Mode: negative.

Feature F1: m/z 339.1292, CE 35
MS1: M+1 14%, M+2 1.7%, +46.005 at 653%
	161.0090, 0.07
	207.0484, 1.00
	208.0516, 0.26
Best ion formula, uncertain: C13H23O10-. This scan alone may not settle the call. Some main peaks are unassigned, so the spectrum may be mixed. It comes off at 1285 s.

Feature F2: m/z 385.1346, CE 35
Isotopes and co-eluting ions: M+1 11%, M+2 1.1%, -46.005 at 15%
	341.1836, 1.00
Best ion formula, uncertain: C14H25O12-. This ion alone may not settle the call. Some main peaks are unassigned, so the spectrum may be mixed. It comes off at 1285 s.

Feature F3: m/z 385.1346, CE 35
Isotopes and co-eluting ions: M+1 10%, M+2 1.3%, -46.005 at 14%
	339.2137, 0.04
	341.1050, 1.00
Best ion formula, uncertain: C14H25O12-. This ion alone may not settle the call. Some main peaks are unassigned, so the spectrum may be mixed. It comes off at 1287 s.

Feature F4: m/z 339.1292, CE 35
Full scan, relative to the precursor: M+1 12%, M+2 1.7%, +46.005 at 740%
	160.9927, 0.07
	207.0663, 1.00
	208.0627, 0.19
Best ion formula, uncertain: C13H23O10-. This scan alone may not settle the call. It comes off at 1287 s.
Fragment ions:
  207.0663 = C11H11O4- loss of C2H12O6

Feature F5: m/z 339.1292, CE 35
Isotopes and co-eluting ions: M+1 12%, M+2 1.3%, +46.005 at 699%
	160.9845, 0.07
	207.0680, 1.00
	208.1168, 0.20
Best ion formula, uncertain: C13H23O10-. This scan alone may not settle the call. It comes off at 1289 s.

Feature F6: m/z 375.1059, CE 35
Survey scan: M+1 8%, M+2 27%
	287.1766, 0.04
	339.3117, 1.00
Best ion formula, uncertain: C13H24ClO10-. This ion alone may not settle the call. Some main peaks are unassigned, so the spectrum may be mixed. It comes off at 1290 s.

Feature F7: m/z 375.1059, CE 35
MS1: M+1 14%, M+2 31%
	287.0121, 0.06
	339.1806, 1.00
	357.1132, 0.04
Best ion formula, uncertain: C13H24ClO10-. This ion alone may not settle the call. Some main peaks are unassigned, so the spectrum may be mixed. It comes off at 1292 s.

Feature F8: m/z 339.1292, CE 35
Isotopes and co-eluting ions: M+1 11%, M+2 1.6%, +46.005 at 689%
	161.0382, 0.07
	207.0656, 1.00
Best ion formula, uncertain: C13H23O10-. This scan alone may not settle the call. It comes off at 1294 s.
Fragment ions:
  207.0656 = C11H11O4- loss of C2H12O6

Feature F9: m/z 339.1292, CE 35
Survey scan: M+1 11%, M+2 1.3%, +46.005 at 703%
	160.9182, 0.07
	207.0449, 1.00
Best ion formula, uncertain: C13H23O10-. This scan alone may not settle the call. Some main peaks are unassigned, so the spectrum may be mixed. It comes off at 1296 s.

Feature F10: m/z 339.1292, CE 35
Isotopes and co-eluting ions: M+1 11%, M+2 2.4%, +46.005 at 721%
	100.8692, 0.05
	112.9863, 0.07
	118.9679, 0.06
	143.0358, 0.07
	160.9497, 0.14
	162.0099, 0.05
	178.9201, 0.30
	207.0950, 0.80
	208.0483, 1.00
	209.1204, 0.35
Best ion formula, uncertain: C13H23O10-. This scan alone may not settle the call. Some main peaks are unassigned, so the spectrum may be mixed. It comes off at 1298 s.

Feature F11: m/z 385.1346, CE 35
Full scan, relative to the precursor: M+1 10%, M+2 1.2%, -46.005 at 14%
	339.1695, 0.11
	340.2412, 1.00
Best ion formula, uncertain: C14H25O12-. This ion alone may not settle the call. Some main peaks are unassigned, so the spectrum may be mixed. It comes off at 1299 s.

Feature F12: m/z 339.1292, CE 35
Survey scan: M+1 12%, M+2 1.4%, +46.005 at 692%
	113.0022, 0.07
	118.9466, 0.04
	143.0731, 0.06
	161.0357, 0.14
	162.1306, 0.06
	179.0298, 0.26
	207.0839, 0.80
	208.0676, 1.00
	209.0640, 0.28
Best ion formula, uncertain: C13H23O10-. This scan alone may not settle the call. Some main peaks are unassigned, so the spectrum may be mixed. It comes off at 1300 s.

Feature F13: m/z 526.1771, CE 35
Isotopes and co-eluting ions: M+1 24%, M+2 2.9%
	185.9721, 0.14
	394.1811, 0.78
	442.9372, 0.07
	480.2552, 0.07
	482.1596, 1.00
No confident formula. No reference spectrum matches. It comes off at 1326 s.

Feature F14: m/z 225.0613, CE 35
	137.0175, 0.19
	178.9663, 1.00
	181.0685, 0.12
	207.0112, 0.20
The ion is C7H13O8-. This scan alone may not settle the call. Some main peaks are unassigned, so the spectrum may be mixed. The spectrum may be mixed. It comes off at 1329 s.

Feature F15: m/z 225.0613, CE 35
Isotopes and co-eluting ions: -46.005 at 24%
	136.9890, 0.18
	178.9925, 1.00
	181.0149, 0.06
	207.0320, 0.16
Best ion formula, uncertain: C7H13O8-. Some main peaks are unassigned, so the spectrum may be mixed. It comes off at 1332 s.

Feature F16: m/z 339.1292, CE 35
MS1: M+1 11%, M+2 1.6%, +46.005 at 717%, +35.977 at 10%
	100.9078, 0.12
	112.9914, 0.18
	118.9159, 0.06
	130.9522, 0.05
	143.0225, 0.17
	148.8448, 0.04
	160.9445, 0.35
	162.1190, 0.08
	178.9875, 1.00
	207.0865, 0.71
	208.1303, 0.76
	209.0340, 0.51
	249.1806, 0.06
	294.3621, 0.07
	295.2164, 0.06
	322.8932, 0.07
Best ion formula, uncertain: C13H23O10-. Some main peaks are unassigned, so the spectrum may be mixed. It comes off at 1342 s.

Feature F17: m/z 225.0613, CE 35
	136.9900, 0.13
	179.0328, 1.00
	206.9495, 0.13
Best ion formula, uncertain: C7H13O8-. This scan alone may not settle the call. Some main peaks are unassigned, so the spectrum may be mixed. The spectrum may be mixed. It comes off at 1354 s.

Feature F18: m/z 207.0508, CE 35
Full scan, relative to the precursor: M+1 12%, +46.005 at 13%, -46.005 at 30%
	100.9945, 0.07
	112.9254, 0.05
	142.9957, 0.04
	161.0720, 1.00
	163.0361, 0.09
The ion is C7H11O7-. This scan alone may not settle the call. Some main peaks are unassigned, so the spectrum may be mixed. It comes off at 1354 s.

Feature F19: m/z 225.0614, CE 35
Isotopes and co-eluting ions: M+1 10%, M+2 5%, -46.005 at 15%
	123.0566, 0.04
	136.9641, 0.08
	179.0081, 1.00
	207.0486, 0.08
Best ion formula, uncertain: C7H13O8-. This scan alone may not settle the call. Some main peaks are unassigned, so the spectrum may be mixed. It comes off at 1359 s.

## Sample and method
Listed for the study as a whole: Petroselinum crispum, blank sample
Mass spectrometer: LTQ-FT (Thermo Fisher Scientific)
Sample: tissue: root; organism: Petroselinum crispum; cultivar: Paramount; treatment: cultivation shelf grown, 34S labeled
Data set: LC-MS analysis of parsley
